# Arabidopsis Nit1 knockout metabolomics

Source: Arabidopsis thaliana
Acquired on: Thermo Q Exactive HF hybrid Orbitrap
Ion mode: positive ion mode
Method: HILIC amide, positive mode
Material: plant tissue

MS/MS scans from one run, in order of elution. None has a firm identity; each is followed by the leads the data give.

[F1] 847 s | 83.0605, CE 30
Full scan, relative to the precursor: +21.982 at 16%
Strong (> 50 %) | 83.0604 [C4H7N2+ precursor]
Medium (10–50 %) | 56.0498 [C3H6N+]
Weak (≤ 10 %) | 55.0546 74.8775
Identity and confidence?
Ion C4H7N2+, likely [M+H]+ of C4H6N2; structure open.
Candidates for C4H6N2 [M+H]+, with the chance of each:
  0.18 Fomepizole, Cc1cn[nH]c1
  0.04 1-Methylimidazole, Cn1ccnc1
  0.04 4-methylimidazole, Cc1cnc[nH]1
  0.74 something else

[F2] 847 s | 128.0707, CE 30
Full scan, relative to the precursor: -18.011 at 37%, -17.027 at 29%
Strong (> 50 %) | 82.0654 [C5H8N+] 128.0708 [C6H10NO2+ precursor]
Medium (10–50 %) | 57.0096 110.0599 [C6H8NO+]
What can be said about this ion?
Ion C6H10NO2+, likely [M+H]+ of C6H9NO2; structure open.

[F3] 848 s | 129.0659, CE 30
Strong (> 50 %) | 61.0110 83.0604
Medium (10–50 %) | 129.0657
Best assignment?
Ion C5H9N2O2+, likely [M+H]+ of C5H8N2O2; structure open. The spectrum may be mixed.

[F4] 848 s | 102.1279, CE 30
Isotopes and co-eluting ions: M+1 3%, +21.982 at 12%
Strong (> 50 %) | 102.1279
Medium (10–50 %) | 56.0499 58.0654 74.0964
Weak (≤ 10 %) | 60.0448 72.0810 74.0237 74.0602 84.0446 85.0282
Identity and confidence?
Ion C6H16N+, likely [M+H]+ of C6H15N; structure open.

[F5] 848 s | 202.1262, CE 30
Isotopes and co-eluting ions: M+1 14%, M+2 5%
Strong (> 50 %) | 202.1261 [C10H20NOS+ precursor]
Medium (10–50 %) | 93.0700 [C7H9+] 138.1277 [C9H16N+ (*CCCCCCCCC#N)]
Weak (≤ 10 %) | 65.0058 [CH5OS+] 82.0652 [C5H8N+ (*CCCCC#N)] 96.0809 [C6H10N+ (*CCCCCC#N)] 114.9562 121.1012 [C9H13+] 132.9667 178.9597
Annotation?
[M+H]+ of C10H19NOS, probably 9-methanesulfinylnonanenitrile, C[S+]([O-])CCCCCCCCC#N. Class: Sulfoxides.
Candidates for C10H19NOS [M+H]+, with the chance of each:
  0.78 9-methanesulfinylnonanenitrile, C[S+]([O-])CCCCCCCCC#N
  0.22 something else

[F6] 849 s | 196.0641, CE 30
Strong (> 50 %) | 196.0643 [C6H14NO4S+ precursor]
Medium (10–50 %) | 81.0700 [C6H9+] 84.0445 [C4H6NO+] 95.0854
Annotation?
[M+H]+ of C6H13NO4S, probably MES, O=S(=O)(O)CCN1CCOCC1. A better scan would help confirm this. The spectrum may be mixed.
Candidates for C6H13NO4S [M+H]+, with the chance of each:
  0.88 MES, O=S(=O)(O)CCN1CCOCC1
  0.12 something else

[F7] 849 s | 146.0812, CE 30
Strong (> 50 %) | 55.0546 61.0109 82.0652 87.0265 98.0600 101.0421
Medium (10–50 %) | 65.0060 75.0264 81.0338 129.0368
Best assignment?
The ion is C6H12NO3+. The spectrum may be mixed.

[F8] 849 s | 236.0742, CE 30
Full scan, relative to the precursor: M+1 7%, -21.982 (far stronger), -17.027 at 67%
Strong (> 50 %) | 219.0477 [C12H11O2S+]
Medium (10–50 %) | 141.0007 [C6H5O2S+] 220.0833
Weak (≤ 10 %) | 209.1665
Best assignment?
Tentative composition C12H14NO2S+.

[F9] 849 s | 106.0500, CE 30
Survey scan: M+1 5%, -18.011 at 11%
Strong (> 50 %) | 60.0447 [C2H6NO+]
Medium (10–50 %) | 64.9275 88.0394 [C3H6NO2+]
Weak (≤ 10 %) | 52.9618 82.0354 106.0499 [C3H8NO3+ precursor]
What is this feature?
Tentatively SERINE, NC(CO)C(=O)O (C3H7NO3, [M+H]+). Class: Carboxylic acids and derivatives.
Candidates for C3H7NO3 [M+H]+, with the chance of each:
  0.62 SERINE, NC(CO)C(=O)O
  0.38 something else

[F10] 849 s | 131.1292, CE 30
Strong (> 50 %) | 72.0808 [C4H10N+] 85.0476
Medium (10–50 %) | 60.0559 84.0445 114.1030 [C5H12N3+]
What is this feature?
Tentatively Agmatine, N=C(N)NCCCCN (C5H14N4, [M+H]+). Class: Organonitrogen compounds.
Candidates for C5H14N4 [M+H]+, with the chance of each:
  0.69 Agmatine, N=C(N)NCCCCN
  0.31 something else

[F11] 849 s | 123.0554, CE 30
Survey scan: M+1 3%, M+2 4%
Strong (> 50 %) | 123.0554 [C6H7N2O+ precursor]
Medium (10–50 %) | 80.0495 [C5H6N+]
Weak (≤ 10 %) | 51.0652 96.0444 [C5H6NO+]
Best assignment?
Tentatively Nicotinamide, NC(=O)c1cccnc1 (C6H6N2O, [M+H]+).
Candidates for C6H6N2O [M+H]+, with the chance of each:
  0.60 Nicotinamide, NC(=O)c1cccnc1
  0.12 Isonicotinamide, NC(=O)c1ccncc1
  0.28 something else

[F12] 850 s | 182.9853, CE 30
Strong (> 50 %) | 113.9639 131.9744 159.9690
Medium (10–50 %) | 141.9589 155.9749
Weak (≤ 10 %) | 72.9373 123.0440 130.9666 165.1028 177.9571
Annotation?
Reads as inorganic or metal-containing ion.

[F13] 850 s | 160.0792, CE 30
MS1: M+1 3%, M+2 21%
Strong (> 50 %) | 95.0492 [C6H7O+] 96.0809 [C6H10N+] 142.9960 160.0791 [C7H14NOS+ precursor]
Medium (10–50 %) | 53.0389 [C4H5+] 65.0058 [CH5OS+] 67.0544 [C5H7+] 69.0700 [C5H9+] 105.0450 115.0577 [C6H11S+]
Identity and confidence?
Tentatively 6-methylsulfinylhexanenitrile, C[S+]([O-])CCCCCC#N (C7H13NOS, [M+H]+).
Candidates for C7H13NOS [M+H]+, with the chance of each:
  0.52 6-methylsulfinylhexanenitrile, C[S+]([O-])CCCCCC#N
  0.07 6-(methylthio)hexanenitrile oxide, CSCCCCCC#[N+][O-]
  0.41 something else

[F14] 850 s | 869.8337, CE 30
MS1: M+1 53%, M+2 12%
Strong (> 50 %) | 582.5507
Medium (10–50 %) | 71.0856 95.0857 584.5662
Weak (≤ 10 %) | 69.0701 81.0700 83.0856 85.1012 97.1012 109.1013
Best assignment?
Small ions: 109.1013 C8H13+, 97.1012 C7H13+, 95.0857 C7H11+, 85.1012 C6H13+, 83.0856 C6H11+, 81.0700 C6H9+, 71.0856 C5H11+, 69.0701 C5H9+.

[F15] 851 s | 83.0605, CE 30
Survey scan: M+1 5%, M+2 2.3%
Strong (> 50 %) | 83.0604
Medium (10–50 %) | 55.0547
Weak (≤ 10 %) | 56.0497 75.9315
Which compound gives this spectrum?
Ion C4H7N2+, likely [M+H]+ of C4H6N2; structure open.

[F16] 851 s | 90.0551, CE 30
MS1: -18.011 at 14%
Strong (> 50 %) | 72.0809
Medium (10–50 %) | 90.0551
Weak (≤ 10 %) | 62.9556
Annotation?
The ion is C3H8NO2+. A better scan would help confirm this. Much of the strong signal is not assigned to this ion.

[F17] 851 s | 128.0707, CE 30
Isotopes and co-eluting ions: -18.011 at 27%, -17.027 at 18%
Strong (> 50 %) | 82.0651 [C5H8N+] 128.0710 [C6H10NO2+ precursor]
Weak (≤ 10 %) | 90.0038
Identity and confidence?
The ion is C6H10NO2+. A better scan would help confirm this.

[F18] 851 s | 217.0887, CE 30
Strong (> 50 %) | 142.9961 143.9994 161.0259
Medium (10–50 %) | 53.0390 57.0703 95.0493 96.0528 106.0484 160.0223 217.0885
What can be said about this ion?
Probably not a sample metabolite as such: magnesium adduct ion, MgC4H16N3O4Na+.

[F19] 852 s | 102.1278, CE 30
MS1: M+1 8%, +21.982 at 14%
Strong (> 50 %) | 102.1278 [C6H16N+ precursor]
Medium (10–50 %) | 56.0498 58.0655 [C3H8N+] 74.0966 [C4H12N+]
Weak (≤ 10 %) | 60.0447 72.0809 [C4H10N+] 74.0238 74.0600 84.0448 85.0286
Best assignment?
[M+H]+ of C6H15N, probably Triethylamine, CCN(CC)CC.
Candidates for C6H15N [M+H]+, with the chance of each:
  0.73 Triethylamine, CCN(CC)CC
  0.27 something else

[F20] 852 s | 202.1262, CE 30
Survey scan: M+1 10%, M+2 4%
Strong (> 50 %) | 202.1263 [C10H20NOS+ precursor]
Medium (10–50 %) | 93.0700 [C7H9+] 138.1280 [C9H16N+ (*CCCCCCCCC#N)]
Weak (≤ 10 %) | 65.0059 [CH5OS+] 79.0541 [C6H7+] 81.0699 [C6H9+] 82.0653 [C5H8N+ (*CCCCC#N)] 114.9562 121.1012 [C9H13+] 178.9601
What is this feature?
[M+H]+ of C10H19NOS, probably 9-methanesulfinylnonanenitrile, C[S+]([O-])CCCCCCCCC#N.
Candidates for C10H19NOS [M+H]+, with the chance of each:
  0.78 9-methanesulfinylnonanenitrile, C[S+]([O-])CCCCCCCCC#N
  0.22 something else

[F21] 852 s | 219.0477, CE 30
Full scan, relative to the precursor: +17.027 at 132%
Strong (> 50 %) | 95.0492 [C6H7O+] 141.0006 [C6H5O2S+ (*S(=O)(=O)c1ccccc1)] 219.0478 [C12H11O2S+ precursor]
Medium (10–50 %) | 53.0389 [C4H5+] 105.0448
Weak (≤ 10 %) | 73.0913 77.0386 [C6H5+ phenyl] 213.0833
What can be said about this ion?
[M+H]+ of C12H10O2S, probably Diphenylsulfone, O=S(=O)(c1ccccc1)c1ccccc1.
Candidates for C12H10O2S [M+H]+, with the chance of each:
  0.90 Diphenylsulfone, O=S(=O)(c1ccccc1)c1ccccc1
  0.10 something else

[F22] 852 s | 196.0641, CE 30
Strong (> 50 %) | 196.0645 [C6H14NO4S+ precursor]
Medium (10–50 %) | 81.0699 [C6H9+] 84.0445 [C4H6NO+] 95.0856
What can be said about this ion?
[M+H]+ of C6H13NO4S, probably MES, O=S(=O)(O)CCN1CCOCC1. A better scan would help confirm this. The spectrum may be mixed.
Candidates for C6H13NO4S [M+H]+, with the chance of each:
  0.88 MES, O=S(=O)(O)CCN1CCOCC1
  0.12 something else

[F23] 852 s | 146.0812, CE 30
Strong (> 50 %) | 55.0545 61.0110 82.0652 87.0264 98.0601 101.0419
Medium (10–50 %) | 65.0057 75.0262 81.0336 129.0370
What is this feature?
The ion is C6H12NO3+. The spectrum may be mixed.

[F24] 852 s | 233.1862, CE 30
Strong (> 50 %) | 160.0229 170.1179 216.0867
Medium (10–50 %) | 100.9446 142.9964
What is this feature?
Tentative composition C11H25N2O3+. Much of the strong signal is not assigned to this ion.

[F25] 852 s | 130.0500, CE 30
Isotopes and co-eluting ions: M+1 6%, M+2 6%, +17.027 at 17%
Strong (> 50 %) | 84.0445 [C4H6NO+]
Medium (10–50 %) | 130.0499 [C5H8NO3+ precursor]
Annotation?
Ion C5H8NO3+, likely [M+H]+ of C5H7NO3; structure open.
Candidates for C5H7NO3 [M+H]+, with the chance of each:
  0.30 Pyroglutamic acid, O=C1CCC(C(=O)O)N1
  0.70 something else

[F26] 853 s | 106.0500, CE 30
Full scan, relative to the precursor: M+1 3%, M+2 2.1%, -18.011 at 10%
Strong (> 50 %) | 60.0447 [C2H6NO+]
Medium (10–50 %) | 64.9274 88.0393 [C3H6NO2+]
Weak (≤ 10 %) | 106.0497 [C3H8NO3+ precursor]
What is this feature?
Tentatively SERINE, NC(CO)C(=O)O (C3H7NO3, [M+H]+). Class: Carboxylic acids and derivatives.
Candidates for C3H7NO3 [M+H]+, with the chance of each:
  0.62 SERINE, NC(CO)C(=O)O
  0.38 something else

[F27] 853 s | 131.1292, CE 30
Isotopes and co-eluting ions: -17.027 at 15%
Strong (> 50 %) | 72.0809 [C4H10N+] 85.0477
Medium (10–50 %) | 60.0560 84.0446 114.1025 [C5H12N3+]
Identity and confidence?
Tentatively Agmatine, N=C(N)NCCCCN (C5H14N4, [M+H]+).
Candidates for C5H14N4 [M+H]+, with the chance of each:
  0.69 Agmatine, N=C(N)NCCCCN
  0.31 something else

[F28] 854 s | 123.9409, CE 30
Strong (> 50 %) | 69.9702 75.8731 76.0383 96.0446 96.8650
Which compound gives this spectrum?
Reads as inorganic or metal-containing ion.

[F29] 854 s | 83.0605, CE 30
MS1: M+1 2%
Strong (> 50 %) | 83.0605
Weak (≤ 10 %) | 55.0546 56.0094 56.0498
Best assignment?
Ion C4H7N2+, likely [M+H]+ of C4H6N2; structure open.

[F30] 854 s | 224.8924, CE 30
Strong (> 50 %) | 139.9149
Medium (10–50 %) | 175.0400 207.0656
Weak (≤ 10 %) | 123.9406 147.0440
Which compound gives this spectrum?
Probably not a sample metabolite as such: salt cluster ion, N2O6NaK2+. A better scan would help confirm this.

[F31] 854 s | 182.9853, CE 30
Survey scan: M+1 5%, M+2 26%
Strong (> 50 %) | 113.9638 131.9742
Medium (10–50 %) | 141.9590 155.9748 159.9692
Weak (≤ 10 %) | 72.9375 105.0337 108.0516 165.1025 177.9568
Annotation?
Reads as inorganic or metal-containing ion.

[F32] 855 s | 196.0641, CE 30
Strong (> 50 %) | 196.0644 [C6H14NO4S+ precursor]
Medium (10–50 %) | 81.0698 [C6H9+] 84.0446 [C4H6NO+] 95.0858
Which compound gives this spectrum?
[M+H]+ of C6H13NO4S, probably MES, O=S(=O)(O)CCN1CCOCC1. A better scan would help confirm this. The spectrum may be mixed.
Candidates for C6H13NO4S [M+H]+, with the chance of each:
  0.88 MES, O=S(=O)(O)CCN1CCOCC1
  0.12 something else

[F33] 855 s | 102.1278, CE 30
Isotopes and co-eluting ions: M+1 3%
Strong (> 50 %) | 102.1278 [C6H16N+ precursor]
Medium (10–50 %) | 56.0498 74.0965 [C4H12N+]
Weak (≤ 10 %) | 58.0654 [C3H8N+] 60.0448 72.0810 [C4H10N+] 74.0237 74.0601 84.0442 85.0285
Annotation?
Ion C6H16N+, likely [M+H]+ of C6H15N; structure open. Class: Organonitrogen compounds.
Candidates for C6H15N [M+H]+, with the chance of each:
  0.43 Triethylamine, CCN(CC)CC
  0.57 something else

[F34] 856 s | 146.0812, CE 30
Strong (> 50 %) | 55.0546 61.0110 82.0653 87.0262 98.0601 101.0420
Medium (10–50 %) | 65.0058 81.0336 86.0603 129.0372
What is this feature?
[M+H]+ of C6H11NO3; a weak lead is N-Isobutyrylglycine, CC(C)C(=O)NCC(=O)O or something close to it. The spectrum may be mixed.
